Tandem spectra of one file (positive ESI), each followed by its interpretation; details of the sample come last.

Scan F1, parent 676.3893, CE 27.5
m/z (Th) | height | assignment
55.0551 | 10 | C4H7+
57.0343 | 10 | C3H5O+
67.0550 | 40 | C5H7+
69.0706 | 13 | C5H9+
79.0548 | 26 | C6H7+
81.0341 | 45 | C5H5O+
81.0705 | 47 | C6H9+
83.0497 | 14 | C5H7O+
83.0861 | 22 | C6H11+
85.0290 | 18 | C4H5O2+
91.0547 | 29 | C7H7+
93.0703 | 36 | C7H9+
95.0496 | 18 | C6H7O+
95.0861 | 13 | C7H11+
97.0652 | 7 | C6H9O+
105.0702 | 16 | C8H9+
107.0858 | 19 | C8H11+
111.0807 | 9 | C7H11O+
119.0856 | 13 | C9H11+
121.1013 | 14 | C9H13+
129.0699 | 6 | C10H9+
131.0855 | 13 | C10H11+
133.1011 | 12 | C10H13+
147.1166 | 12 | C11H15+
149.1322 | 16 | C11H17+
157.1011 | 9 | C12H13+
159.1165 | 7 | C12H15+
175.1115 | 10 | C12H15O+
193.1222 | 30 | C12H17O2+
195.1378 | 7 | C12H19O2+
211.1327 | 46 | C12H19O3+
267.1587 | 24 | C15H23O4+
269.1745 | 66 | C15H25O4+
285.1693 | 38 | C15H25O5+
461.2892 | 51 | 
479.3000 | 100 | C27H43O7+ (loss of C6H15NO6)
Assignment: Ion C33H58NO13+, likely [M+NH4]+ of C33H54O13; structure open. Estimated probability 0.83.

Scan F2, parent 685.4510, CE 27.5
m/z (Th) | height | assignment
55.0551 | 32 | C4H7+
57.0343 | 18 | C3H5O+
57.0707 | 39 | C4H9+
67.0550 | 37 | C5H7+
69.0342 | 17 | C4H5O+
69.0707 | 15 | C5H9+
71.0863 | 30 | C5H11+
79.0547 | 21 | C6H7+
81.0341 | 96 | C5H5O+
81.0706 | 47 | C6H9+
83.0497 | 98 | C5H7O+
83.0861 | 31 | C6H11+
85.0290 | 18 | C4H5O2+
85.1015 | 19 | C6H13+
91.0544 | 19 | C7H7+
93.0703 | 17 | C7H9+
95.0496 | 18 | C6H7O+
95.0860 | 36 | C7H11+
97.1016 | 15 | C7H13+
105.0702 | 21 | C8H9+
109.1014 | 21 | C8H13+
111.0443 | 35 | C6H7O2+
119.0859 | 17 | C9H11+
129.0546 | 46 | C6H9O3+
147.1167 | 20 | C11H15+
157.1009 | 14 | C12H13+
193.1225 | 39 | C12H17O2+
211.1326 | 74 | C12H19O3+
227.1272 | 17 | C12H19O4+
267.1597 | 17 | C15H23O4+
285.1689 | 15 | 
313.2737 | 79 | C19H37O3+
429.2095 | 16 | 
523.3989 | 100 | C31H55O6+ (loss of C6H10O5)
635.2467 | 18 | 
667.4404 | 16 | C37H63O10+ (loss of H2O)
Assignment: Ion formula probably C37H65O11+. Estimated probability 0.63.

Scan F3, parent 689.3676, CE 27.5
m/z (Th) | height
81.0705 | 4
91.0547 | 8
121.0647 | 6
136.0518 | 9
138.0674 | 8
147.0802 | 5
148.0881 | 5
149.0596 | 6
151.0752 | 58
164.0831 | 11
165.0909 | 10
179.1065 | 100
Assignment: Tentative formulas, best first: C41H53O9+ (92% of fragment height). If right, neutral C41H52O9, [M+H]+. Assuming C41H53O9+: fragment formulas: 179.1065 C11H15O2+, 165.0909 C10H13O2+, 151.0752 C9H11O2+, 149.0596 C9H9O2+, 147.0802 C10H11O+, 121.0647 C8H9O+, 91.0547 C7H7+.

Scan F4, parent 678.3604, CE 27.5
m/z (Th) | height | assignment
60.0816 | 7 | C3H10N+
86.0969 | 31 | C5H12N+
124.9999 | 21 | C2H6O4P+
184.0732 | 100 | C5H15NO4P+
678.3611 | 7 | C32H57NO12P+ precursor
Assignment: Ion formula probably C32H57NO12P+. Estimated probability 0.66.

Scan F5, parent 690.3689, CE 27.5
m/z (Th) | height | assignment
55.0550 | 15 | C4H7+
57.0343 | 13 | C3H5O+
67.0550 | 24 | C5H7+
69.0706 | 9 | C5H9+
79.0548 | 31 | C6H7+
81.0341 | 43 | C5H5O+
81.0705 | 35 | C6H9+
83.0498 | 11 | C5H7O+
83.0860 | 22 | C6H11+
85.0289 | 19 | C4H5O2+
91.0547 | 23 | C7H7+
93.0703 | 41 | C7H9+
95.0496 | 24 | C6H7O+
95.0860 | 35 | C7H11+
105.0702 | 22 | C8H9+
107.0496 | 12 | C7H7O+
107.0858 | 29 | C8H11+
117.0701 | 9 | C9H9+
119.0857 | 19 | C9H11+
121.1013 | 19 | C9H13+
133.1012 | 10 | C10H13+
135.1167 | 48 | C10H15+
145.1010 | 26 | C11H13+
147.1165 | 11 | C11H15+
157.1009 | 11 | C12H13+
163.1116 | 60 | C11H15O+
175.1116 | 10 | C12H15O+
181.1223 | 11 | C11H17O2+
193.1223 | 24 | C12H17O2+
211.1326 | 33 | C12H19O3+
227.1276 | 63 | C12H19O4+
267.1590 | 29 | C15H23O4+
283.1537 | 64 | C15H23O5+
285.1693 | 60 | C15H25O5+
475.2691 | 33 | 
493.2791 | 100 | C27H41O8+ (loss of C6H15NO6)
Assignment: Tentatively the lipid MGDG 24:5;O4 (C33H52O14, [M+NH4]+). Estimated probability 0.52.

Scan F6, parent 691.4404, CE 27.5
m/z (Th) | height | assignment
55.0551 | 32 | C4H7+
57.0342 | 15 | C3H5O+
67.0549 | 81 | C5H7+
69.0341 | 22 | C4H5O+
69.0706 | 24 | C5H9+
71.0500 | 12 | C4H7O+
79.0548 | 55 | C6H7+
81.0341 | 33 | C5H5O+
81.0704 | 100 | C6H9+
83.0498 | 29 | C5H7O+
83.0863 | 12 | C6H11+
91.0546 | 45 | C7H7+
93.0704 | 58 | C7H9+
95.0860 | 47 | C7H11+
97.0288 | 13 | C5H5O2+
105.0701 | 28 | C8H9+
107.0860 | 28 | C8H11+
109.1014 | 19 | C8H13+
117.0700 | 12 | C9H9+
119.0857 | 19 | C9H11+
121.1013 | 26 | C9H13+
123.1168 | 12 | C9H15+
129.0698 | 13 | C10H9+
131.0855 | 21 | C10H11+
133.1013 | 20 | C10H13+
135.1168 | 16 | C10H15+
145.1012 | 17 | C11H13+
147.1170 | 12 | C11H15+
149.1325 | 13 | C11H17+
159.1169 | 15 | C12H15+
269.1752 | 19 | C15H25O4+
335.2575 | 42 | C21H35O3+
519.3645 | 11 | 
529.3879 | 72 | C33H53O5+ (loss of C6H10O5)
673.4299 | 13 | C39H61O9+ (loss of H2O)
691.4341 | 14 | C39H63O10+ precursor
Assignment: Ion formula probably C39H63O10+. Estimated probability 0.56.

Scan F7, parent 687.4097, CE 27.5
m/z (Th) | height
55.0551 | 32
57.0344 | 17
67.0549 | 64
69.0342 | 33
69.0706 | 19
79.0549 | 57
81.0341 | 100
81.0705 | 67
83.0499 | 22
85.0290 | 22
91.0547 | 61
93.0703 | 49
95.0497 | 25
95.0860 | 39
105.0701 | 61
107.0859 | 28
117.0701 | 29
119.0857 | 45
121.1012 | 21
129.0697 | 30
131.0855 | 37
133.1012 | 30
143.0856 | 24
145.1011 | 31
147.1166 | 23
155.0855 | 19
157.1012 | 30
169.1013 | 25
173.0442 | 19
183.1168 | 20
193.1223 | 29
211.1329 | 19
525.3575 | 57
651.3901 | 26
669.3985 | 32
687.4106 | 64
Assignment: Neutral losses: 2 H2O to 651.3901, C6H10O5 to 525.3575. Small ions: 169.1013 C13H13+, 157.1012 C12H13+, 155.0855 C12H11+, 147.1166 C11H15+, 145.1011 C11H13+, 143.0856 C11H11+, 133.1012 C10H13+, 131.0855 C10H11+, 129.0697 C10H9+, 121.1012 C9H13+, 119.0857 C9H11+, 117.0701 C9H9+, 107.0859 C8H11+, 105.0701 C8H9+, 95.0860 C7H11+, 95.0497 C6H7O+, 93.0703 C7H9+, 91.0547 C7H7+, 85.0290 C4H5O2+, 81.0705 C6H9+.

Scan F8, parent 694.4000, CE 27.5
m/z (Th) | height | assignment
55.0550 | 17 | C4H7+
57.0343 | 15 | C3H5O+
67.0550 | 100 | C5H7+
71.0499 | 28 | C4H7O+
79.0549 | 36 | C6H7+
81.0341 | 52 | C5H5O+
81.0705 | 44 | C6H9+
83.0498 | 17 | C5H7O+
83.0861 | 23 | C6H11+
85.0290 | 23 | C4H5O2+
91.0547 | 42 | C7H7+
93.0703 | 38 | C7H9+
95.0496 | 24 | C6H7O+
95.0860 | 21 | C7H11+
105.0702 | 24 | C8H9+
107.0859 | 17 | C8H11+
109.1014 | 65 | C8H13+
119.0857 | 28 | C9H11+
121.1013 | 12 | C9H13+
131.0856 | 14 | C10H11+
133.1012 | 15 | C10H13+
135.1167 | 15 | C10H15+
147.1168 | 16 | C11H15+
157.1010 | 13 | C12H13+
184.0731 | 23 | C9H12O4+•
193.1222 | 28 | C12H17O2+
211.1327 | 37 | C12H19O3+
255.1589 | 14 | C14H23O4+
267.1588 | 20 | C15H23O4+
285.1690 | 21 | C15H25O5+
287.1848 | 21 | C15H27O5+
421.2585 | 34 | 
439.2686 | 73 | C24H39O7+
447.2735 | 37 | 
465.2842 | 52 | 
497.3104 | 46 | C27H45O8+ (loss of C6H15NO6)
Assignment: Tentatively the lipid MGDG 24:3;O4 (C33H56O14, [M+NH4]+). Estimated probability 0.56.

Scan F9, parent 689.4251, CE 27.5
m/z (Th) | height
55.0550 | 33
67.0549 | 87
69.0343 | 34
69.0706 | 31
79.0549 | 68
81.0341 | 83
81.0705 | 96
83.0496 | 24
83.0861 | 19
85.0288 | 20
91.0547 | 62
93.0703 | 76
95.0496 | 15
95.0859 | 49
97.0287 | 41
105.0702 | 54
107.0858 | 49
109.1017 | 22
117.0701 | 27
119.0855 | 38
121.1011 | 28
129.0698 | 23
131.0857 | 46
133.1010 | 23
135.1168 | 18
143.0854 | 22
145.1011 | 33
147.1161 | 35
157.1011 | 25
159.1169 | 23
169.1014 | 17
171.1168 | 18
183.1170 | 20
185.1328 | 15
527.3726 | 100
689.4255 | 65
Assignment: Neutral losses: C6H10O5 to 527.3726. Small ions: 171.1168 C13H15+, 169.1014 C13H13+, 159.1169 C12H15+, 157.1011 C12H13+, 145.1011 C11H13+, 143.0854 C11H11+, 135.1168 C10H15+, 133.1010 C10H13+, 131.0857 C10H11+, 129.0698 C10H9+, 121.1011 C9H13+, 119.0855 C9H11+, 117.0701 C9H9+, 109.1017 C8H13+, 107.0858 C8H11+, 105.0702 C8H9+, 97.0287 C5H5O2+, 95.0859 C7H11+, 95.0496 C6H7O+, 93.0703 C7H9+, 91.0547 C7H7+, 85.0288 C4H5O2+, 83.0861 C6H11+, 83.0496 C5H7O+, 81.0705 C6H9+, 81.0341 C5H5O+.

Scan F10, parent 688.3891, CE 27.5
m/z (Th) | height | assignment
55.0550 | 19 | C4H7+
57.0342 | 12 | C3H5O+
67.0550 | 47 | C5H7+
69.0706 | 11 | C5H9+
79.0548 | 64 | C6H7+
81.0341 | 62 | C5H5O+
81.0705 | 48 | C6H9+
83.0496 | 21 | C5H7O+
83.0860 | 23 | C6H11+
85.0290 | 22 | C4H5O2+
91.0547 | 65 | C7H7+
93.0703 | 57 | C7H9+
95.0496 | 40 | C6H7O+
95.0860 | 24 | C7H11+
105.0701 | 46 | C8H9+
107.0493 | 10 | C7H7O+
107.0859 | 17 | C8H11+
109.0650 | 10 | C7H9O+
119.0857 | 33 | C9H11+
121.1011 | 12 | C9H13+
129.0698 | 25 | C10H9+
131.0856 | 13 | C10H11+
133.1010 | 20 | C10H13+
145.1012 | 13 | C11H13+
147.1168 | 33 | C11H15+
157.1012 | 11 | C12H13+
171.1169 | 15 | C13H15+
175.1121 | 12 | C12H15O+
193.1222 | 33 | C12H17O2+
207.1379 | 20 | C13H19O2+
211.1326 | 36 | C12H19O3+
267.1590 | 34 | C15H23O4+
281.1744 | 60 | C16H25O4+
285.1692 | 37 | C15H25O5+
473.2894 | 100 | 
491.2997 | 78 | C28H43O7+ (loss of C6H15NO6)
Assignment: Ion C34H58NO13+, likely [M+NH4]+ of C34H54O13; structure open. Estimated probability 0.88.

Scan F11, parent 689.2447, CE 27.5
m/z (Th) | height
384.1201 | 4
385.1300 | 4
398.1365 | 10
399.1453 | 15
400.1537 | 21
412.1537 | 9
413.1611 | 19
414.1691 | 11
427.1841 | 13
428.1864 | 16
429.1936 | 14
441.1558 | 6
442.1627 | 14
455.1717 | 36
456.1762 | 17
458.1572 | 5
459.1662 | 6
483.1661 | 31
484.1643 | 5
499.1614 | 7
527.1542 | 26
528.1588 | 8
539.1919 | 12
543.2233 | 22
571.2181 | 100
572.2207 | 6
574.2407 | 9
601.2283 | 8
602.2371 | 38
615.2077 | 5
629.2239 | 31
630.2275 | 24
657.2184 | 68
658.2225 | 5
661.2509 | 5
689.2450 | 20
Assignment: Tentative formulas, best first: C35H37N4O11+ (95% of fragment height). Neutral losses: CH4O to 657.2184, C2H4O2 to 629.2239.

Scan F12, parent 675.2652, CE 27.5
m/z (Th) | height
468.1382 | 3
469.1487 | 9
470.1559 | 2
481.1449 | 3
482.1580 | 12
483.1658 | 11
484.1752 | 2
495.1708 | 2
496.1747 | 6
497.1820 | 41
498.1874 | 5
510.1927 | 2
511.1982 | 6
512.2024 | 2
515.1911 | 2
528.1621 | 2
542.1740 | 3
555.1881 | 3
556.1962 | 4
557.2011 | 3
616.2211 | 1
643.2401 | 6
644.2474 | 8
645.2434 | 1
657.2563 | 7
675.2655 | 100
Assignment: Tentative formulas, best first: C32H40FN4O11+ (100% of fragment height); C35H39N4O10+ (93% of fragment height). If right, neutral C32H39FN4O11, [M+H]+. Assuming C32H40FN4O11+: fragments: 657.2563 C32H38FN4O10+, 643.2401 C31H36FN4O10+, 557.2011 C29H33O11+, 542.1740 C30H25FN3O6+, 495.1708 C30H24FN2O4+, 484.1752 C29H26NO6+, 482.1580 C21H25FN3O9+, 469.1487 C25H25O9+. Neutral losses: H2O to 657.2563, CH4O to 643.2401.

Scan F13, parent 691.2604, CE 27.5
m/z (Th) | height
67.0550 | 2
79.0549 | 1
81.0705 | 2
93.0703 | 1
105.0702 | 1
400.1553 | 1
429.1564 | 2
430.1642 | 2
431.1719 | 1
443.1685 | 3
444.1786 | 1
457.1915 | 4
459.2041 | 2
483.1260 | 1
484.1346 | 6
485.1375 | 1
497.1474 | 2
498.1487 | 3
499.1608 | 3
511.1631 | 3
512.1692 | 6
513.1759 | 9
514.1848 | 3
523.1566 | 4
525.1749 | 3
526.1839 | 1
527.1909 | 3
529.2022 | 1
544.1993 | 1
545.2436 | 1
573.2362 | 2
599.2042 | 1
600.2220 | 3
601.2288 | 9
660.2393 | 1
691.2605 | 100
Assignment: Small ions: 105.0702 C8H9+, 93.0703 C7H9+, 81.0705 C6H9+.

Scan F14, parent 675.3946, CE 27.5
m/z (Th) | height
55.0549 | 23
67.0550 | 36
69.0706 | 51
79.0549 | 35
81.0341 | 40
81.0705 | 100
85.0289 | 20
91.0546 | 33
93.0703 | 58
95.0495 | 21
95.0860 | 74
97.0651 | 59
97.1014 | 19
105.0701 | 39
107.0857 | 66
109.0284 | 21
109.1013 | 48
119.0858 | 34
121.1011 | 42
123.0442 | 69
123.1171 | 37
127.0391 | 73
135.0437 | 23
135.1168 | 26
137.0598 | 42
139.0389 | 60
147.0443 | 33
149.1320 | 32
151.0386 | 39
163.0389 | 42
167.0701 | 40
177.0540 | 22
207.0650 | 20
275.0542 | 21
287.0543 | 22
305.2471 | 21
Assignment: Small ions: 151.0386 C8H7O3+, 139.0389 C7H7O3+, 135.1168 C10H15+, 127.0391 C6H7O3+, 123.1171 C9H15+, 123.0442 C7H7O2+, 121.1011 C9H13+, 119.0858 C9H11+, 109.1013 C8H13+, 109.0284 C6H5O2+, 107.0857 C8H11+, 105.0701 C8H9+, 97.1014 C7H13+, 97.0651 C6H9O+, 95.0860 C7H11+, 95.0495 C6H7O+, 93.0703 C7H9+, 91.0546 C7H7+, 85.0289 C4H5O2+, 81.0705 C6H9+, 81.0341 C5H5O+.

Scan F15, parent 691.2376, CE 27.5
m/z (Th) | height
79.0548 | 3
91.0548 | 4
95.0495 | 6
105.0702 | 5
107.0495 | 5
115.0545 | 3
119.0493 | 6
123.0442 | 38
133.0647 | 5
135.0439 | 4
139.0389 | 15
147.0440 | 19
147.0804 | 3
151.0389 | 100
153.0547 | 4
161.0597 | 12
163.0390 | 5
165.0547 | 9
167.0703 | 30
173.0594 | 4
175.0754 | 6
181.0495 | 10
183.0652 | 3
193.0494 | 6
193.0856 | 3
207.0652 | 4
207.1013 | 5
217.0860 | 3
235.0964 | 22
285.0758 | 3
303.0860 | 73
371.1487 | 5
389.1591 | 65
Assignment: Tentative formulas, best first: C37H39O13+ (100% of fragment height). If right, neutral C37H38O13, [M+H]+. Assuming C37H39O13+: main product ions: 389.1591 C21H25O7+, 371.1487 C21H23O6+, 303.0860 C16H15O6+, 235.0964 C13H15O4+, 207.1013 C12H15O3+, 193.0494 C10H9O4+, 181.0495 C9H9O4+, 175.0754 C11H11O2+, 173.0594 C11H9O2+, 167.0703 C9H11O3+, 165.0547 C9H9O3+, 163.0390 C9H7O3+, 161.0597 C10H9O2+, 153.0547 C8H9O3+, 151.0389 C8H7O3+, 147.0440 C9H7O2+, 139.0389 C7H7O3+, 135.0439 C8H7O2+, 133.0647 C9H9O+, 123.0442 C7H7O2+, 119.0493 C8H7O+, 107.0495 C7H7O+, 105.0702 C8H9+, 95.0495 C6H7O+.

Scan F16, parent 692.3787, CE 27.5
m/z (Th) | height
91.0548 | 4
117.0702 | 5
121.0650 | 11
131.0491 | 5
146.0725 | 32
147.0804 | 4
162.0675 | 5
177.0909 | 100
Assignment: Tentative formulas, best first: C40H54NO9+ (96% of fragment height). If right, neutral C40H53NO9, [M+H]+. Assuming C40H54NO9+: peaks explained: 177.0909 C11H13O2+, 147.0804 C10H11O+, 131.0491 C9H7O+, 121.0650 C8H9O+, 117.0702 C9H9+.

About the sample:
Species named by the depositors: Cinnamomum camphora
Mass spectrometer: Q Exactive
Project: Reference metabolome of Cinnamomum camphora, several tissues, redundant spectra removed
